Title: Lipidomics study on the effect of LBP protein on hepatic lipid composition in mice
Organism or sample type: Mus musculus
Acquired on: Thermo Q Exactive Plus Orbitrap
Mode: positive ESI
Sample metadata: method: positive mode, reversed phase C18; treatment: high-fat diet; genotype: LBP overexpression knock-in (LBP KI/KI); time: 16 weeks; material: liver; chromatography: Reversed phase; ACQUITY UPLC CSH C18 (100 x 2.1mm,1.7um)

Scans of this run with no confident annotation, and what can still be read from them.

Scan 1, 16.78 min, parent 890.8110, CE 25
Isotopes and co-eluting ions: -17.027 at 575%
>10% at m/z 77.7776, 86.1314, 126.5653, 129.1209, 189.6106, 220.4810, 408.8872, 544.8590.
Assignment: The ion is C56H106NO6+. What was isolated is the M+2 isotope of that ion.

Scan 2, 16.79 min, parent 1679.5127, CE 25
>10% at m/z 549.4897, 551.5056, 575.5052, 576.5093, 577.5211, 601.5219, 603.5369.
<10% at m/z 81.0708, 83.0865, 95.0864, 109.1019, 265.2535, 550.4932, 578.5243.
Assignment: The ion is C106H200NO12+. Another ion of the same compound would help confirm this. Some main peaks are unassigned, so the spectrum may be mixed.

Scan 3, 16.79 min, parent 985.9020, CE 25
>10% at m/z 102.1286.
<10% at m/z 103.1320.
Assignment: Tentative composition C63H118NO6+. What was isolated is the M+1 isotope of that ion. Confidence 0.84.

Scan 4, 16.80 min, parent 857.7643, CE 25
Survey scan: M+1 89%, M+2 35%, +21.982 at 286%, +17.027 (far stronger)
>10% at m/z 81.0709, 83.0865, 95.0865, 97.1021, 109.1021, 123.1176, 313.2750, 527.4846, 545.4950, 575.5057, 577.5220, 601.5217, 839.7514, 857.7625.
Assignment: Ion C55H101O6+, likely [M+H]+ of C55H100O6; structure open. Confidence 0.78.
Peaks: 857.7625 C55H101O6+ (precursor); 601.5217 C39H69O4+; 577.5220 C37H69O4+; 575.5057 C37H67O4+; 545.4950 C36H65O3+; 527.4846 C36H63O2+; 313.2750 C19H37O3+; 123.1176 C9H15+; 109.1021 C8H13+; 97.1021 C7H13+; 95.0865 C7H11+; 83.0865 C6H11+; 81.0709 C6H9+

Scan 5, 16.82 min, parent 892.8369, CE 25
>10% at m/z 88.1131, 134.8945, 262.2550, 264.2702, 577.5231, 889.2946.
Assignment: Tentative composition C56H110NO6+. Likely class: Glycerolipids. Confidence 0.85.
Peaks: 577.5231 C37H69O4+; 264.2702 C18H34N+; 262.2550 C18H32N+

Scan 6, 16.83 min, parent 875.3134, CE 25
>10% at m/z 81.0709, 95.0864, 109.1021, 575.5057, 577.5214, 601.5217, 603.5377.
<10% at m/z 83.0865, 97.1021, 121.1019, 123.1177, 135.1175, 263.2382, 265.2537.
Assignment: By mass alone: 135.1175 C10H15+, 123.1177 C9H15+, 121.1019 C9H13+, 109.1021 C8H13+, 97.1021 C7H13+, 95.0864 C7H11+, 83.0865 C6H11+, 81.0709 C6H9+. No formula scored well. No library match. The spectrum may be mixed.

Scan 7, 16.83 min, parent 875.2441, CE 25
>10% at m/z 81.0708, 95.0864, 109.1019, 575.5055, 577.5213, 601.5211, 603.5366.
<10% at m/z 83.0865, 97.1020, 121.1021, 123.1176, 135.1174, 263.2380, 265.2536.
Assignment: By mass alone: 135.1174 C10H15+, 123.1176 C9H15+, 121.1021 C9H13+, 109.1019 C8H13+, 97.1020 C7H13+, 95.0864 C7H11+, 83.0865 C6H11+, 81.0708 C6H9+. No formula scored well. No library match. The spectrum may be mixed.

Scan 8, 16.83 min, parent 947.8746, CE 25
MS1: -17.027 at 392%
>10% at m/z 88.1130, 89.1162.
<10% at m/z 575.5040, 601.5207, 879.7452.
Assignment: Tentative composition C59H115N2O6+. Another ion of the same compound would help confirm this. Confidence 0.82.
Peaks: 88.1130 C5H14N+

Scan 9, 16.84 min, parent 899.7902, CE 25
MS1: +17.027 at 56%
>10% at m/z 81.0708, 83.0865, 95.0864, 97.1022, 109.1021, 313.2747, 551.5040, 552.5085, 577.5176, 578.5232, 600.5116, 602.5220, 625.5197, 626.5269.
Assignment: The ion is C57H104NO6+. What was isolated is the M+1 isotope of that ion.

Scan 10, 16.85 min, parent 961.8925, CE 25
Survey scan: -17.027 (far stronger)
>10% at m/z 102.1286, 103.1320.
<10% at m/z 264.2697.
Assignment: Tentative composition C60H117N2O6+. Another ion of the same compound would help confirm this. Confidence 0.81.
Peaks: 264.2697 C18H34N+; 102.1286 C6H16N+

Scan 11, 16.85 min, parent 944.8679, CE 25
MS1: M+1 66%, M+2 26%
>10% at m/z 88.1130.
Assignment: The ion is C60H114NO6+. This scan alone may not settle the call. Confidence 0.91.

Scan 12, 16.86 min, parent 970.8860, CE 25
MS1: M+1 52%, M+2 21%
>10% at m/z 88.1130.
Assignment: Tentative composition C62H116NO6+. This scan alone may not settle the call. Confidence 0.89.

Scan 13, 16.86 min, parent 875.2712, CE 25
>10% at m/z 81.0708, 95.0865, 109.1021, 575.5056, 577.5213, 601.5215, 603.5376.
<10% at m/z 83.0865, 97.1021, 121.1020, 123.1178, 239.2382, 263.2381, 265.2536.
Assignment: By mass alone: 123.1178 C9H15+, 121.1020 C9H13+, 109.1021 C8H13+, 97.1021 C7H13+, 95.0865 C7H11+, 83.0865 C6H11+, 81.0708 C6H9+. No formula scored well. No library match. The spectrum may be mixed.

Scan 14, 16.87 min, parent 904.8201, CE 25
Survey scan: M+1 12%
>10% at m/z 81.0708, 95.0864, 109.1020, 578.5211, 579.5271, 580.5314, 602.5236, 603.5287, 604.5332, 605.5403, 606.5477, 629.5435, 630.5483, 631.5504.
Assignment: By mass alone: 109.1020 C8H13+, 95.0864 C7H11+, 81.0708 C6H9+. No formula scored well. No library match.

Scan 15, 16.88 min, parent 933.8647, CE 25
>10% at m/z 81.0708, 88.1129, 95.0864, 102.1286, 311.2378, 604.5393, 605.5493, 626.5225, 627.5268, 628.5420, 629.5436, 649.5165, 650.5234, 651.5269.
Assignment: By mass alone: 102.1286 C6H16N+, 95.0864 C7H11+, 88.1129 C5H14N+, 81.0708 C6H9+. No formula scored well. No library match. The spectrum may be mixed.

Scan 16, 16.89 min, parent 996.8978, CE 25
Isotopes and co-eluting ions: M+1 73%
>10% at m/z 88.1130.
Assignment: Tentative composition C64H118NO6+. Confidence 0.82.

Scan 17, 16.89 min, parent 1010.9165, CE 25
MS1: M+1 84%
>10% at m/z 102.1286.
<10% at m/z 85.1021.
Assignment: Tentative composition C65H120NO6+. This scan alone may not settle the call. Confidence 0.70.

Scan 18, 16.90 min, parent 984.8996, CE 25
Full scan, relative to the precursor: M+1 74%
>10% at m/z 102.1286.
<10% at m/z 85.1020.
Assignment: Tentative composition C63H118NO6+. Confidence 0.86.

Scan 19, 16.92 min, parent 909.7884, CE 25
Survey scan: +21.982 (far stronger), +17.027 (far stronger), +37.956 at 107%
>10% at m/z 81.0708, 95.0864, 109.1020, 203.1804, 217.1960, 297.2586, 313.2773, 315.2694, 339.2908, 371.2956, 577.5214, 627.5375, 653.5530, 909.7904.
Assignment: By mass alone: 109.1020 C8H13+, 95.0864 C7H11+, 81.0708 C6H9+. No formula scored well. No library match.

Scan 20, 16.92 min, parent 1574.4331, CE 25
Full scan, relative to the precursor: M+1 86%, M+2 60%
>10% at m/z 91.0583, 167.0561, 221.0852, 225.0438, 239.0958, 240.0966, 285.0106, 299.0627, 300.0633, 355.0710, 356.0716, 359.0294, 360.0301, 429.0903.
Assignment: Reads as siloxane background ion. Confidence 0.95.

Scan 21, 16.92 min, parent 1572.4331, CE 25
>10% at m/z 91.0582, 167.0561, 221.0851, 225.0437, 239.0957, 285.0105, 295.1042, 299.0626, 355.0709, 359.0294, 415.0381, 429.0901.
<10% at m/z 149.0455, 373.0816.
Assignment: Reads as siloxane background ion. Confidence 0.95.

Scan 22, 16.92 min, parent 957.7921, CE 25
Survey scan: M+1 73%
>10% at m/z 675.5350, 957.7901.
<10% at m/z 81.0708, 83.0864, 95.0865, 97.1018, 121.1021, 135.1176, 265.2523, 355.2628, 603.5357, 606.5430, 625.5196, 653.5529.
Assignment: By mass alone: 135.1176 C10H15+, 121.1021 C9H13+, 97.1018 C7H13+, 95.0865 C7H11+, 83.0864 C6H11+, 81.0708 C6H9+. No formula scored well. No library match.

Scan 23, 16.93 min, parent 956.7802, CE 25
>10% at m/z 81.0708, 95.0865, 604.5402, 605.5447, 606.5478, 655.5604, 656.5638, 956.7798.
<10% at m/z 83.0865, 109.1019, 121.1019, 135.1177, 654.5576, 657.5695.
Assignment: The ion is C61H104NaO6+. What was isolated is the M+1 isotope of that ion. The spectrum may be mixed.

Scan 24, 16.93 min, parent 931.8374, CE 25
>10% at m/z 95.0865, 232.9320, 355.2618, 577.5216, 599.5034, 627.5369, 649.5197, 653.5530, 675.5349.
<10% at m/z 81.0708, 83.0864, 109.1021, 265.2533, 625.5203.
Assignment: By mass alone: 109.1021 C8H13+, 95.0865 C7H11+, 83.0864 C6H11+, 81.0708 C6H9+. No formula scored well. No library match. The spectrum may be mixed.

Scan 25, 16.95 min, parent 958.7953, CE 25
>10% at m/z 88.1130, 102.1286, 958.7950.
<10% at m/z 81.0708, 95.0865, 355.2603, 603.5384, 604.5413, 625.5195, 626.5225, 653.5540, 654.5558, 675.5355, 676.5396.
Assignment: The ion is C61H106NaO6+. What was isolated is the M+1 isotope of that ion. The spectrum may be mixed.

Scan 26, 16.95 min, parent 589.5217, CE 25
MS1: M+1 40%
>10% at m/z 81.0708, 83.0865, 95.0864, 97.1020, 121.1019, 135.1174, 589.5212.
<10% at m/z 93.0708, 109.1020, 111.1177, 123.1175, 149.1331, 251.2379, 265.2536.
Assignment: Tentative composition C38H69O4+.
Peaks: 589.5212 C38H69O4+ (precursor); 149.1331 C11H17+; 135.1174 C10H15+; 123.1175 C9H15+; 121.1019 C9H13+; 111.1177 C8H15+; 109.1020 C8H13+; 97.1020 C7H13+; 95.0864 C7H11+; 93.0708 C7H9+; 83.0865 C6H11+; 81.0708 C6H9+

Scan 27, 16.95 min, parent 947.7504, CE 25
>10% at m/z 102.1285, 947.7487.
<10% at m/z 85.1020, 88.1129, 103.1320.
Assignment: The ion is C59H104KO6+. Another ion of the same compound would help confirm this. Some main peaks are unassigned, so the spectrum may be mixed. The spectrum may be mixed.

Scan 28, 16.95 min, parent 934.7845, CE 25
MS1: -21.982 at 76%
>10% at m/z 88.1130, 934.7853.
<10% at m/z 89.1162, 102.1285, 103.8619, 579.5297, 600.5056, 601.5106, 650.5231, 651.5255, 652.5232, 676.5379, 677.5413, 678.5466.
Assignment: By mass alone: 102.1285 C6H16N+, 88.1130 C5H14N+. No formula scored well. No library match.

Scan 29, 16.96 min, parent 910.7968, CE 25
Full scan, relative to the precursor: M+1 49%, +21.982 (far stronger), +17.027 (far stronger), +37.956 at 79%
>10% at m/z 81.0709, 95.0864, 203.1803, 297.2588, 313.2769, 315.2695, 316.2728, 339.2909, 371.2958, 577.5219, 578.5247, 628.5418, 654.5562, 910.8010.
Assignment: Tentative composition C59H105O6+.
